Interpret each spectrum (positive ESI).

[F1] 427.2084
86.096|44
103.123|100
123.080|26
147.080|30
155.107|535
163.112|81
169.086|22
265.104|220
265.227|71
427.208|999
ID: C23H32NaO6+; most likely C23H32O6 as [M+Na]+. No structure assigned. This ion alone may not settle the call. RT = 5.4 min.
Peaks: 123.080 C8H11O+ | 147.080 C10H11O+ | 155.107 C9H15O2+ | 163.112 C11H15O+ | 169.086 C9H13O3+ | 265.104 C12H18NaO5+ | 427.208 precursor

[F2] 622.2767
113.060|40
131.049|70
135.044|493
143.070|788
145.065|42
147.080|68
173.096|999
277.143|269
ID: By mass alone: 143.070 C7H11O3+. Tentative formulas, best first: C31H45NO10P+, score 0.13. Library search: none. RT = 5.6 min

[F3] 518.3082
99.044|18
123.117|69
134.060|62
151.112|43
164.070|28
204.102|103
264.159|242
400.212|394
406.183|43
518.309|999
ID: C27H45NNaO7+; most likely C27H45NO7 as [M+Na]+. No structure assigned. Likely class: Benzene and substituted derivatives. This ion alone may not settle the call. RT = 5.8 min.
Peaks: 99.044 C5H7O2+ | 123.117 C9H15+ | 134.060 C8H8NO+ | 151.112 C10H15O+ | 164.070 C9H10NO2+ | 204.102 C12H14NO2+ | 264.159 C15H22NO3+ | 406.183 C19H29NNaO7+ | 518.309 precursor

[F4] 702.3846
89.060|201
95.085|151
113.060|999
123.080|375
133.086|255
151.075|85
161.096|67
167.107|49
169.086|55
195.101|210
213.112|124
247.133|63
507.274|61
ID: Ion formula probably C38H56NO11+. RT = 5.8 min.
Peaks: 95.085 C7H11+ | 113.060 C6H9O2+ | 123.080 C8H11O+ | 151.075 C9H11O2+ | 161.096 C11H13O+ | 167.107 C10H15O2+ | 169.086 C9H13O3+ | 195.101 C11H15O3+ | 213.112 C11H17O4+ | 247.133 C15H19O3+ | 507.274 C31H39O6+

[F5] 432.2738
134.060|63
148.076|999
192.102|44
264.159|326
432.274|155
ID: Ion formula probably C25H38NO5+. RT = 5.9 min.
Peaks: 134.060 C8H8NO+ | 148.076 C9H10NO+ | 192.102 C11H14NO2+ | 264.159 C15H22NO3+ | 432.274 precursor

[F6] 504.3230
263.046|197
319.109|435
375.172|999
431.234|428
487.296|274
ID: Tentatively CC(C)(C)c1cc2c(c(C(C)(C)C)c1)OP(=O)(O)Oc1c(cc(C(C)(C)C)cc1C(C)(C)C)C2 (C29H43O4P, [M+NH4]+). RT = 5.9 min.
Chance of each structure for C29H43O4P [M+NH4]+: 0.63 CC(C)(C)c1cc2c(c(C(C)(C)C)c1)OP(=O)(O)Oc1c(cc(C(C)(C)C)cc1C(C)(C)C)C2 | 0.37 none of these
Peaks: 263.046 C13H12O4P+ | 319.109 C17H20O4P+ | 375.172 C21H28O4P+ | 431.234 C25H36O4P+ | 487.296 C29H44O4P+

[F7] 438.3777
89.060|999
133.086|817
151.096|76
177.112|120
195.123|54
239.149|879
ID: C23H52NO6+; most likely C23H48O6 as [M+NH4]+. No structure assigned. Likely class: Organooxygen compounds. RT = 6.0 min.
Chance of each structure for C23H48O6 [M+NH4]+: 0.20 2-[2-[2-[2-(2-tridecoxyethoxy)ethoxy]ethoxy]ethoxy]ethanol, CCCCCCCCCCCCCOCCOCCOCCOCCOCCO | 0.11 CCCCCCCCCCCC(C)OCCOCCOCCOCCOCCO (in silico) | 0.69 none of these
Peaks: 151.096 C6H15O4+ | 195.123 C8H19O5+ | 239.149 C10H23O6+

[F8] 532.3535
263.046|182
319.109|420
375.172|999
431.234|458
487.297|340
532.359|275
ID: Ion formula probably C24H54NO9S+. This scan alone may not settle the call. RT = 6.1 min

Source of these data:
Organism: Homo sapiens
Acquired on: Q Exactive
Extract: methanol-water (1:1)
Clinical group: no disease reported
Method: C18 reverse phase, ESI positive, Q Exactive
Material: tooth powder
Title: phase2 1000 teeth
